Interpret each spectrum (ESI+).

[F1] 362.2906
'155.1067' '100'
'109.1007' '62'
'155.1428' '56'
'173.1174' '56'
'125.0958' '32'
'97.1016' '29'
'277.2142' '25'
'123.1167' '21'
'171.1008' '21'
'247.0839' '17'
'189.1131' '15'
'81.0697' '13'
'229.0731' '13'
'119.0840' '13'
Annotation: A weak lead: FA 19:1;O3, C19H36O5, [M+NH4]+. RT = 5.9 min.
Peaks:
81.0697: C6H9+
97.1016: C7H13+
109.1007: C8H13+
123.1167: C9H15+
125.0958: C8H13O+
155.1067: C9H15O2+
155.1428: C10H19O+
171.1008: C9H15O3+
173.1174: C9H17O3+

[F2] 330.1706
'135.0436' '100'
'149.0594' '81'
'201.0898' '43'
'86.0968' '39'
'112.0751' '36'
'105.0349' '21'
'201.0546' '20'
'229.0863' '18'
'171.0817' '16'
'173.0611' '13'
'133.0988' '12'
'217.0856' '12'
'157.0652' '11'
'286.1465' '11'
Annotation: Ion C19H24NO4+, likely [M+H]+ of C19H23NO4; structure open. RT = 5.8 min.
Peaks:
86.0968: C5H12N+
112.0751: C6H10NO+
135.0436: C8H7O2+
149.0594: C9H9O2+
157.0652: C11H9O+
201.0546: C12H9O3+
217.0856: C13H13O3+
229.0863: C14H13O3+

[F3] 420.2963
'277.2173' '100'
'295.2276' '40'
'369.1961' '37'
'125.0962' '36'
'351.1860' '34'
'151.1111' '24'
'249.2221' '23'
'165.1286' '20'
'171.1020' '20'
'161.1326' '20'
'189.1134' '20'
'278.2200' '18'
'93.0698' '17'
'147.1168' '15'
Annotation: By mass alone: 171.1020 C9H15O3+, 161.1326 C12H17+, 147.1168 C11H15+, 125.0962 C8H13O+, 93.0698 C7H9+. RT = 5.5 min

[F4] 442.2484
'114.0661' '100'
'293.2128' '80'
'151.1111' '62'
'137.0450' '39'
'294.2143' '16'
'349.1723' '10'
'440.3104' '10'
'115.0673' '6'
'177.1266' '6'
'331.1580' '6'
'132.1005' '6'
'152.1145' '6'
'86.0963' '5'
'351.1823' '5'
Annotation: By mass alone: 114.0661 C4H8N3O+, 86.0963 C5H12N+. RT = 5.5 min

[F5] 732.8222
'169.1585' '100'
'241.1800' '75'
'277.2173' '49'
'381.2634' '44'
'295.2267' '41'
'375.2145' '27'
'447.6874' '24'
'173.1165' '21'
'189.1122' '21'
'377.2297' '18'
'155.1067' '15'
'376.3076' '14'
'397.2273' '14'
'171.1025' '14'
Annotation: By mass alone: 169.1585 C11H21O+, 155.1067 C9H15O2+. RT = 6.1 min

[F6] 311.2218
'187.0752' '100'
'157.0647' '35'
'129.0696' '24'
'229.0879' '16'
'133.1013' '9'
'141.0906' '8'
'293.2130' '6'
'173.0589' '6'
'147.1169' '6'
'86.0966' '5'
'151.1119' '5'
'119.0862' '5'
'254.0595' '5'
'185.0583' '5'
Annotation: Ion formula probably C18H31O4+. Much of the strong signal is not assigned to this ion. RT = 5.4 min

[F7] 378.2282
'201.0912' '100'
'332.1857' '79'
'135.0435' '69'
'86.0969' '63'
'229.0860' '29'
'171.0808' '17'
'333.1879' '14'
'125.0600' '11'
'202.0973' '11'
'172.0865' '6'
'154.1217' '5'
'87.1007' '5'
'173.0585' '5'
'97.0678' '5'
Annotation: Neutral losses: C2H6O to 332.1857. By mass alone: 125.0600 C7H9O2+, 86.0969 C5H12N+. RT = 5.8 min

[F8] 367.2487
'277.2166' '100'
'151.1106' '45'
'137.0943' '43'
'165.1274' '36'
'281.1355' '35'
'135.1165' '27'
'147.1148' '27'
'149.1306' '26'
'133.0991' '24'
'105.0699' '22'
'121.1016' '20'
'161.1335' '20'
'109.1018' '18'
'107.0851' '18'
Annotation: Ion formula probably C21H35O5+. RT = 5.4 min

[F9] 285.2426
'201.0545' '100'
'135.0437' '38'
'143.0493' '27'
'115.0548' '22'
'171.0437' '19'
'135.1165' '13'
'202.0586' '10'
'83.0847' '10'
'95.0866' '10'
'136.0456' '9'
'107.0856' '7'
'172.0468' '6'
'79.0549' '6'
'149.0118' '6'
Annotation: Unknown. RT = 7.7 min

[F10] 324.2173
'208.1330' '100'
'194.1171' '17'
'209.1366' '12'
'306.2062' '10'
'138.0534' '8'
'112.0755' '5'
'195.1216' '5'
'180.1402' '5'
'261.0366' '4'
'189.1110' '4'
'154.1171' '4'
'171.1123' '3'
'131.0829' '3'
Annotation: Ion C18H30NO4+, likely [M+H]+ of C18H29NO4; structure open. RT = 5.7 min.
Peaks:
112.0755: C6H10NO+
194.1171: C11H16NO2+
208.1330: C12H18NO2+
306.2062: C18H28NO3+

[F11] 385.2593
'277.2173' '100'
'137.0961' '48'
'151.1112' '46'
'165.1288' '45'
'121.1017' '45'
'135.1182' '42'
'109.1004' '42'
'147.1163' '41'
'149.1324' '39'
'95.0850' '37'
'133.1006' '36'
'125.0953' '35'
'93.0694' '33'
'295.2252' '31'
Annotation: Ion formula probably C21H37O6+. This ion alone may not settle the call. RT = 5.5 min.
Peaks:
93.0694: C7H9+
95.0850: C7H11+
109.1004: C8H13+
121.1017: C9H13+
125.0953: C8H13O+
133.1006: C10H13+
137.0961: C9H13O+
147.1163: C11H15+
149.1324: C11H17+
151.1112: C10H15O+

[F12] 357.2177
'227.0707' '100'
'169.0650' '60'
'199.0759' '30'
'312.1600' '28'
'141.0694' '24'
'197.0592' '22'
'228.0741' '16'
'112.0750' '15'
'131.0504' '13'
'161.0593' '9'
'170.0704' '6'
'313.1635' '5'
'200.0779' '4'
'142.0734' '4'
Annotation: Ion C21H29N2O3+, likely [M+H]+ of C21H28N2O3; structure open. Class: Benzodioxoles. RT = 6.6 min.
Peaks:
112.0750: C6H10NO+
141.0694: C11H9+
161.0593: C10H9O2+
169.0650: C12H9O+
197.0592: C13H9O2+
199.0759: C13H11O2+
227.0707: C14H11O3+
312.1600: C19H22NO3+

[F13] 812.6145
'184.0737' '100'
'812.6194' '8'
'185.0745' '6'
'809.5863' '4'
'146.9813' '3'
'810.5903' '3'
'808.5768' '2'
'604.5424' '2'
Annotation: Ion C46H87NO8P+, likely [M+H]+ of C46H86NO8P; structure open. Class: Glycerophospholipids. A better scan would help confirm this. RT = 10.6 min.
Peaks:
184.0737: C5H15NO4P+
812.6194: precursor

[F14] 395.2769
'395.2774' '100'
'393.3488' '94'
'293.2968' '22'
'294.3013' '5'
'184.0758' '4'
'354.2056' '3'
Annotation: Composition C21H40NaO5+; not identified further. This ion alone may not settle the call. Much of the strong signal is not assigned to this ion. RT = 7.5 min

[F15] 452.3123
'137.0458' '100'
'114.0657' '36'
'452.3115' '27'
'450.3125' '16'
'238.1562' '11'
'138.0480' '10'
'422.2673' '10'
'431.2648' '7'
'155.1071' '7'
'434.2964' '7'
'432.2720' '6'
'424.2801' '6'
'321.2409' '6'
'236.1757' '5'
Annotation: By mass alone: 155.1071 C9H15O2+, 137.0458 C5H5N4O+, 114.0657 C4H8N3O+. RT = 5.4 min

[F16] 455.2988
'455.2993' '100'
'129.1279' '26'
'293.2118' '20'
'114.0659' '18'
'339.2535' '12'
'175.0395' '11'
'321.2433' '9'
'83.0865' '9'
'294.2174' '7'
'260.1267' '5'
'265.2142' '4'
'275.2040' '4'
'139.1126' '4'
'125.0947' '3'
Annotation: By mass alone: 129.1279 C8H17O+, 114.0659 C4H8N3O+. RT = 5.8 min

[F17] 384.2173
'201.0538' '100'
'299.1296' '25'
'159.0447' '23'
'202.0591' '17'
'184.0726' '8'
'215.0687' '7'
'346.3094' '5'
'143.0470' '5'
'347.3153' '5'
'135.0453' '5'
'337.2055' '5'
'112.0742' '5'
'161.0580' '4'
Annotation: Ion formula probably C23H30NO4+. RT = 7.1 min.
Peaks:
159.0447: C10H7O2+
201.0538: C12H9O3+

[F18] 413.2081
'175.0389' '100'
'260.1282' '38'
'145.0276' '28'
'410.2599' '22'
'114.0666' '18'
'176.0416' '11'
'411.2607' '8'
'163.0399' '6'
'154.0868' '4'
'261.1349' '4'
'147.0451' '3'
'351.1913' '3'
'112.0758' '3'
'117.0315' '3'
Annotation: Ion C23H29N2O5+, likely [M+H]+ of C23H28N2O5; structure open. RT = 5.8 min.
Peaks:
145.0276: C9H5O2+
154.0868: C8H12NO2+
175.0389: C10H7O3+
260.1282: C15H18NO3+

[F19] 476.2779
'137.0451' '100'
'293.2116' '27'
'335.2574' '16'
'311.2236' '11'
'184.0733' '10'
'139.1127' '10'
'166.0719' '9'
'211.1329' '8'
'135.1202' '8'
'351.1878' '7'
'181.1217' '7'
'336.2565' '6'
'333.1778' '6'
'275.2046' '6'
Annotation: Ion formula probably C23H43NO7P+. A better scan would help confirm this. RT = 5.8 min

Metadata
Source given for the study: food metagenome
MS platform: maXis
Run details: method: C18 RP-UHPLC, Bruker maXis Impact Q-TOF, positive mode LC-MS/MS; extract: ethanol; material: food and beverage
Dataset: Global Foodomics dataset 3500
